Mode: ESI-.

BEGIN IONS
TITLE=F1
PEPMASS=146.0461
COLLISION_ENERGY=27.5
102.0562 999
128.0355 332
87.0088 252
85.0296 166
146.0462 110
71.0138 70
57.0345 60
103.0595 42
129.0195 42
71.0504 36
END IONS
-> [M-H]- of C5H9NO4, probably glutamic acid, NC(CCC(=O)O)C(=O)O.
Possible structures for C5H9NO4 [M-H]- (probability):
- 0.86 glutamic acid, NC(CCC(=O)O)C(=O)O
- 0.14 not listed

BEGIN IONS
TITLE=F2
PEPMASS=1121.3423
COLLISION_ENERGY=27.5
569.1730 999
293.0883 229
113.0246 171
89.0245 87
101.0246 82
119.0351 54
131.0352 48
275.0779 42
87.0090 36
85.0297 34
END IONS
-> Small ions: 113.0246 C5H5O3-, 101.0246 C4H5O3-, 89.0245 C3H5O3-. Often a marker: 113.0246 (hexuronic acid or hexose fragment); isomers are possible.

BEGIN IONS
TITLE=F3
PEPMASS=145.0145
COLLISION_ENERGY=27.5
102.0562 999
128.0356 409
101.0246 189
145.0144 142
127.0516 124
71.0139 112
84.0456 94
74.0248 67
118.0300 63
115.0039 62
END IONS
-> Ion formula C5H5O5-; adduct and structure open. Much of the strong signal is not assigned to this ion.

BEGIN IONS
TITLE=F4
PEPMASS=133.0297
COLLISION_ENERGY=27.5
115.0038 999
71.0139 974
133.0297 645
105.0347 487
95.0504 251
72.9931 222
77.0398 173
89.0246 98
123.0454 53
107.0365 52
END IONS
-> Main product ions: 105.0347 C7H5O-, 77.0398 C6H5-. C8H5O2-; most likely C8H6O2 as [M-H]-. No structure assigned.

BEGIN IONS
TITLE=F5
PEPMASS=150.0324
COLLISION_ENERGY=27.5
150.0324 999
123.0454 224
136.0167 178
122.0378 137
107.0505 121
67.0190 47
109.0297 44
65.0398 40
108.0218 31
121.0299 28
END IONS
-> Neutral losses: CO to 122.0378, C2H2O to 108.0218. Small ions: 109.0297 C6H5O2-, 67.0190 C4H3O-.

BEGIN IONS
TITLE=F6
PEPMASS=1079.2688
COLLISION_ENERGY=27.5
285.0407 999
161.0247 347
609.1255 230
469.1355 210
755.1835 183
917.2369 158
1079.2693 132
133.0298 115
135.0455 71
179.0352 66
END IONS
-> Ion formula probably C51H51O26-.

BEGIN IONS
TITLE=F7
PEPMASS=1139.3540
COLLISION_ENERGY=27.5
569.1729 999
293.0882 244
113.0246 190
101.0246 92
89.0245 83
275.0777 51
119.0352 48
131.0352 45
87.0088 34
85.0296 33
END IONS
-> Possibly a dimer of the ion at 569.1729. Small ions: 113.0246 C5H5O3-, 101.0246 C4H5O3-, 89.0245 C3H5O3-. Often a marker: 113.0246 (hexuronic acid or hexose fragment); isomers are possible.

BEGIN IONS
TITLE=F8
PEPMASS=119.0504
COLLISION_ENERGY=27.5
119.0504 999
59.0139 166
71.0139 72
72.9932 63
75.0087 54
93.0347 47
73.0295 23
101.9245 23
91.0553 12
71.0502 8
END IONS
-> Assigned ions: 93.0347 C6H5O-, 91.0553 C7H7-. C8H7O-; most likely C8H8O as [M-H]-. No structure assigned.

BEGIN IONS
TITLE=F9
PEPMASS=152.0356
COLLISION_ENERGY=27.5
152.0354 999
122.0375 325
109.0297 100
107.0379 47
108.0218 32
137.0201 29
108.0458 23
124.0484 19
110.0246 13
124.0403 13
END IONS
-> Ion formula C7H6NO3-; adduct and structure open.

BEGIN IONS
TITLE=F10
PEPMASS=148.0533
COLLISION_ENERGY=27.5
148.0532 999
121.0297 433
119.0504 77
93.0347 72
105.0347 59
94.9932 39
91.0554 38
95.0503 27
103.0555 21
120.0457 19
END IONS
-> Small ions: 95.0503 C6H7O-, 93.0347 C6H5O-, 91.0554 C7H7-. Often a marker: 93.0347 (phenolate); isomers are possible.

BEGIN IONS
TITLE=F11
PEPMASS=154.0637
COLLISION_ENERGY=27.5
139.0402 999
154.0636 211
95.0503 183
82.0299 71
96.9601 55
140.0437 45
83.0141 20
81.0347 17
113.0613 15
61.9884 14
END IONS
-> Tentative formulas, best first: C4H13NO3P- 0.79. Small ions: 82.0299 C4H4NO-.

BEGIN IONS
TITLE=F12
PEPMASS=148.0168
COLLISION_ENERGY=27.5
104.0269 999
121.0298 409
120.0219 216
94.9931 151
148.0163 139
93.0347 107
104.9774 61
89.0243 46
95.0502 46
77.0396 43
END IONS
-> Neutral losses: CO to 120.0219, CO2 to 104.0269.

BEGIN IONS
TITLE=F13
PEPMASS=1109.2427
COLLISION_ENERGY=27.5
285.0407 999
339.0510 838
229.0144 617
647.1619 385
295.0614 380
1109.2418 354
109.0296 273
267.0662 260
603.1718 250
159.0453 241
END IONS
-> Ion formula probably C51H49O28-.

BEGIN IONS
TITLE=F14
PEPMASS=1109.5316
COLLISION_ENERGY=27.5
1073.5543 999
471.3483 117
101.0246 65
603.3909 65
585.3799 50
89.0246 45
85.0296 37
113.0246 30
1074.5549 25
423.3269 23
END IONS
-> Neutral losses: HCl to 1073.5543. Small ions: 101.0246 C4H5O3-.

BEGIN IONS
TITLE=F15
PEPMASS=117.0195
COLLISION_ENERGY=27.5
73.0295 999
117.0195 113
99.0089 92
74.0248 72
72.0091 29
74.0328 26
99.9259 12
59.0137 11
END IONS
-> [M-H]- of C4H6O4, probably Succinic acid, O=C(O)CCC(=O)O.
Possible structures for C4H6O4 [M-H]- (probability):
- 0.78 Succinic acid, O=C(O)CCC(=O)O
- 0.22 not listed

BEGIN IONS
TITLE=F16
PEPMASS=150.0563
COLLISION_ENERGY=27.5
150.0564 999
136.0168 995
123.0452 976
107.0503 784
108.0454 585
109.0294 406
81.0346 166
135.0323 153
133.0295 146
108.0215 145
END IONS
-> C8H8NO2-; most likely C8H9NO2 as [M-H]-. No structure assigned.
Possible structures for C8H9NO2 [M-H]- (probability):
- 0.20 4-Hydroxyphenylacetamide, NC(=O)Cc1ccc(O)cc1
- 0.06 2-(6-oxocyclohexa-2,4-dien-1-yl)acetamide, NC(=O)CC1C=CC=CC1=O
- 0.74 not listed

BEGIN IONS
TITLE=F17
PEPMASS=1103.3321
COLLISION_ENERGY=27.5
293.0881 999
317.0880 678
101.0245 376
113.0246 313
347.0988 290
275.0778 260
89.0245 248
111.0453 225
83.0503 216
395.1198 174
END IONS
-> Small ions: 113.0246 C5H5O3-, 111.0453 C6H7O2-, 101.0245 C4H5O3-, 89.0245 C3H5O3-, 83.0503 C5H7O-. Often a marker: 113.0246 (hexuronic acid or hexose fragment), 89.0245 (lactate); isomers are possible.

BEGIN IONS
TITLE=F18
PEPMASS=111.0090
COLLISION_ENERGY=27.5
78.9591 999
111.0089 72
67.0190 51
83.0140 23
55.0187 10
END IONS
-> C5H3O3-; most likely C5H4O3 as [M-H]-. No structure assigned. Much of the strong signal is not assigned to this ion.

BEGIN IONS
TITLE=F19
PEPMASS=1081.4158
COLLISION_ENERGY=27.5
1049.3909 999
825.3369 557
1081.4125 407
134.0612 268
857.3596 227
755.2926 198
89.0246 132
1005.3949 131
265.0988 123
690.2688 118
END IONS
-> Neutral losses: CH4O to 1049.3909. Small ions: 89.0246 C3H5O3-.

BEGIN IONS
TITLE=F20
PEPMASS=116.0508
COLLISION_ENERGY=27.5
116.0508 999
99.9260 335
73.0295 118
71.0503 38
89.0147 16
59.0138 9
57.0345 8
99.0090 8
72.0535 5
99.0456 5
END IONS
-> No annotation.

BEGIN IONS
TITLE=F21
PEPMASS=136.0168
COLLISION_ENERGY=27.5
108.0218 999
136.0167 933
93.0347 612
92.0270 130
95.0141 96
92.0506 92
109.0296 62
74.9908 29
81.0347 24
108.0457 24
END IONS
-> Neutral losses: CO to 108.0218, CO2 to 92.0270. Small ions: 95.0141 C5H3O2-.

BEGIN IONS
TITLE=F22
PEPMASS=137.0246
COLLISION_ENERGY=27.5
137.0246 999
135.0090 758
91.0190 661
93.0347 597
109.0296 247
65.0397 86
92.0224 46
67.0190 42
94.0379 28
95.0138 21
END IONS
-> Fragments: 109.0296 C6H5O2-, 93.0347 C6H5O-, 65.0397 C5H5-. Ion formula C7H5O3-; adduct and structure open.

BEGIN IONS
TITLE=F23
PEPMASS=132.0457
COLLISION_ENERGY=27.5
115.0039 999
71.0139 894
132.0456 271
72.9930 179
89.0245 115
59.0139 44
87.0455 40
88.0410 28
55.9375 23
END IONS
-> Ion formula probably C8H6NO-. Much of the strong signal is not assigned to this ion.

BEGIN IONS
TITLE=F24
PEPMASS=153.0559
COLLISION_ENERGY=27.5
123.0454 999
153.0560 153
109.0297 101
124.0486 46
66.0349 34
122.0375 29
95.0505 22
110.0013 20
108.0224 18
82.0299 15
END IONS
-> Tentatively Hydroxytyrosol, OCCc1ccc(O)c(O)c1 (C8H10O3, [M-H]-). Likely class: Phenols.
Possible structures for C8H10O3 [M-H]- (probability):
- 0.68 Hydroxytyrosol, OCCc1ccc(O)c(O)c1
- 0.06 5-hydroxy-2-oxabicyclo[3.3.1]non-7-en-6-one, O=C1C=CC2CC1(O)CCO2
- 0.04 4-hydroxy-4-(2-hydroxyethyl)cyclohexa-2,5-dien-1-one, O=C1C=CC(O)(CCO)C=C1
- 0.22 not listed

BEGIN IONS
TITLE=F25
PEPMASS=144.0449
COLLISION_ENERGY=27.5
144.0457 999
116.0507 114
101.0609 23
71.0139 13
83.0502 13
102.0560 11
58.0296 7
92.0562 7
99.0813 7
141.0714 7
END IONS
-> Tentative formulas, best first: C9H6NO- 0.87. Top candidate: [M-H]- of C9H7NO. Neutral losses: CO to 116.0507. Small ions: 116.0507 C8H6N-.

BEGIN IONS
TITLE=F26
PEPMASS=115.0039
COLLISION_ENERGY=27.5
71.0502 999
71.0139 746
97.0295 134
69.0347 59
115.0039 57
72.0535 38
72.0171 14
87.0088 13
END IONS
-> C4H3O4-; most likely C4H4O4 as [M-H]-. No structure assigned. Much of the strong signal is not assigned to this ion.

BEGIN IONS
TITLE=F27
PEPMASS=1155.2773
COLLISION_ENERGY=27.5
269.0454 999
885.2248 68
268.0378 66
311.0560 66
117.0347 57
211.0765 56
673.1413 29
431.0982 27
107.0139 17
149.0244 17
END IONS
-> [M-H]- of C60H52O24; a weak lead is O=C(OCC1OC(Oc2cc(O)c3c(=O)cc(-c4ccc(O)cc4)oc3c2)C(O)C(O)C1O)C1C(C(=O)OCC2OC(Oc3cc(O)c4c(=O)cc(-c5ccc(O)cc5)oc4c3)C(O)C(O)C2O)C(c2ccc(O)cc2)C1c1ccc(O)cc1 or something close to it.
Possible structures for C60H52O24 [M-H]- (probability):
- 0.39 O=C(OCC1OC(Oc2cc(O)c3c(=O)cc(-c4ccc(O)cc4)oc3c2)C(O)C(O)C1O)C1C(C(=O)OCC2OC(Oc3cc(O)c4c(=O)cc(-c5ccc(O)cc5)oc4c3)C(O)C(O)C2O)C(c2ccc(O)cc2)C1c1ccc(O)cc1
- 0.05 O=C(OCC1OC(Oc2cc(O)cc3oc(-c4ccc(O)cc4)cc(=O)c23)C(O)C(O)C1O)C1C(C(=O)OCC2OC(Oc3cc(O)cc4oc(-c5ccc(O)cc5)cc(=O)c34)C(O)C(O)C2O)C(c2ccc(O)cc2)C1c1ccc(O)cc1 (in silico)
- 0.56 not listed

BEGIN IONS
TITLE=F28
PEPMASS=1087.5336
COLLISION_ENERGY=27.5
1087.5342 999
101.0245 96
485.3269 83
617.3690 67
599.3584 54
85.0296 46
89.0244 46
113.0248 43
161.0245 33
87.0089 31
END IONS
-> [M-H]- of C53H84O23; a weak lead is CC1OC(OC2C(OC3CCC4(C)C(CCC5(C)C4CC=C4C6CC(C)(C(=O)O)CCC6(C(=O)OC6OC(COC7OC(CO)C(O)C(O)C7O)C(O)C(O)C6O)CCC45C)C3(C)C)OCC(O)C2O)C(O)C(O)C1O or something close to it. Likely class: Prenol lipids.

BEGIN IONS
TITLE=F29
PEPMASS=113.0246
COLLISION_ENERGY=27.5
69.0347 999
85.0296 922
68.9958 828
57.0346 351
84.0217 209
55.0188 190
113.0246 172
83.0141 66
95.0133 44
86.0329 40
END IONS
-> C5H5O3-; most likely C5H6O3 as [M-H]-. No structure assigned.
Possible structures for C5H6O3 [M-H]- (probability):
- 0.33 CC1=C(O)C(=O)CO1
- 0.05 2-oxopent-4-enoate, C=CCC(=O)C(=O)O
- 0.04 3-hydroxy-4-methyl-2H-furan-5-one, CC1=C(O)COC1=O
- 0.04 5-hydroxy-2-oxopent-3-enal, O=CC(=O)C=CCO
- 0.04 1,5-dihydroxypenta-1,4-dien-3-one, O=C(C=CO)C=CO
- 0.50 not listed

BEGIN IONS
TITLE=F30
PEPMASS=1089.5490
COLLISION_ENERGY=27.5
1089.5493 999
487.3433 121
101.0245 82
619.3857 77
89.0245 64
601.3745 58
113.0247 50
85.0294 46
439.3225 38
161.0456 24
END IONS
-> [M-H]- of C53H86O23; a weak lead is CC1OC(OCC2OC(OC(=O)C34CCC(C)(C)CC3C3=CCC5C6(C)CC(O)C(O)C(C)(CO)C6CCC5(C)C3(C)CC4)C(O)C(O)C2O)C(O)C(OC2OCC(O)C(O)C2O)C1OC1OC(CO)C(O)C(O)C1O or something close to it.

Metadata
Study organism: Clematis chinensis
Instrument: Q Exactive
Project: Reference metabolome of Clematis chinensis, several tissues, redundant spectra removed
